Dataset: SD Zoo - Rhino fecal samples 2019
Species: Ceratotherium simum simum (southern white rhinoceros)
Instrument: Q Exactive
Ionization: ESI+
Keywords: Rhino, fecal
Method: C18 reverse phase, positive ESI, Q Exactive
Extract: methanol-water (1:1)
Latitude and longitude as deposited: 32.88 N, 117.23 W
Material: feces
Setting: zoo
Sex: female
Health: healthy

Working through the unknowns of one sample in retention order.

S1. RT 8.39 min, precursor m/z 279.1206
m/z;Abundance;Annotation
279.1207;100;C13H20NaO5+ (precursor)
221.1159;30;C11H18NaO3+
149.0232;12;C8H5O3+
191.1037;8;C10H16NaO2+
178.0640;7;
84.0247;6;
56.9025;6;
80.8779;6;
Identity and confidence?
Ion formula probably C13H20NaO5+. A better scan would help confirm this. Estimated probability 0.69.

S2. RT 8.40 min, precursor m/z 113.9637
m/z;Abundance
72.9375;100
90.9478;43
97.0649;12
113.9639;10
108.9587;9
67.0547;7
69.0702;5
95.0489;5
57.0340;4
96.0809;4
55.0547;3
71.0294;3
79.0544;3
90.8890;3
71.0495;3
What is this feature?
Likely iron adduct ion: FeC2H4NO+. Estimated probability 0.97.

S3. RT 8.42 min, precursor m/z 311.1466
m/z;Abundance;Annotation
311.1466;100;C14H24NaO6+ (precursor)
123.0419;68;C5H8NaO2+
237.1100;56;C11H18NaO4+
181.0841;36;C8H14NaO3+
69.0703;33;C5H9+
97.1012;29;C7H13+
83.0858;29;C6H11+
179.0678;25;C8H12NaO3+
95.0857;20;C7H11+
184.8894;17;
137.0571;17;C6H10NaO2+
109.1012;17;C8H13+
193.0834;17;C9H14NaO3+
125.0210;16;C4H6NaO3+
71.0860;16;C5H11+
81.0701;16;C6H9+
57.0705;15;C4H9+
275.2740;14;
What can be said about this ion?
C14H24NaO6+; most likely C14H24O6 as [M+Na]+. No structure assigned. A better scan would help confirm this. Estimated probability 0.81.

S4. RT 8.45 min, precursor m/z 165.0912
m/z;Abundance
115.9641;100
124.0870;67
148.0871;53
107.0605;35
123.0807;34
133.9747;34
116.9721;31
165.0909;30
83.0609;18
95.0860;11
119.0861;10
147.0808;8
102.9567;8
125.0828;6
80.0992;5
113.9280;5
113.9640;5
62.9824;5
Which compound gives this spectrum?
C10H13O2+; most likely C10H12O2 as [M+H]+. No structure assigned.

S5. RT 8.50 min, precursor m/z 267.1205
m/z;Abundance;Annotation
267.1207;100;C12H20NaO5+ (precursor)
209.0784;21;C9H14NaO4+
193.0843;10;C9H14NaO3+
123.0421;10;C5H8NaO2+
179.1046;10;C9H16NaO2+
222.2833;6;
98.9840;6;
235.0222;6;
232.2542;5;
91.1222;5;
73.8759;5;
What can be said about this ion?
Ion formula probably C12H20NaO5+. Estimated probability 0.68.

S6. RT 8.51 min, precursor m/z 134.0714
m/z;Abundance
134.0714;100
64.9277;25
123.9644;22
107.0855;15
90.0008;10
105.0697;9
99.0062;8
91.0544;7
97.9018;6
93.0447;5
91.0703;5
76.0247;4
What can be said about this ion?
Ion formula C7H8N3+; adduct and structure open. A better scan would help confirm this.

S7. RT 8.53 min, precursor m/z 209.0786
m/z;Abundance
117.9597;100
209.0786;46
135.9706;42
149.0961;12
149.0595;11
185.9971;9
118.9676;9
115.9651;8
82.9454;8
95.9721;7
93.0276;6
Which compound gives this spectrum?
Ion formula probably C9H14NaO4+. May be an in-source fragment. Some main peaks are unassigned, so the spectrum may be mixed.

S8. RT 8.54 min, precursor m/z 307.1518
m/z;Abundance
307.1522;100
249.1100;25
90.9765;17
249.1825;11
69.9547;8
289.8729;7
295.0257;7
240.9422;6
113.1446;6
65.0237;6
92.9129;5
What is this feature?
Ion formula probably C15H24NaO5+. A better scan would help confirm this.
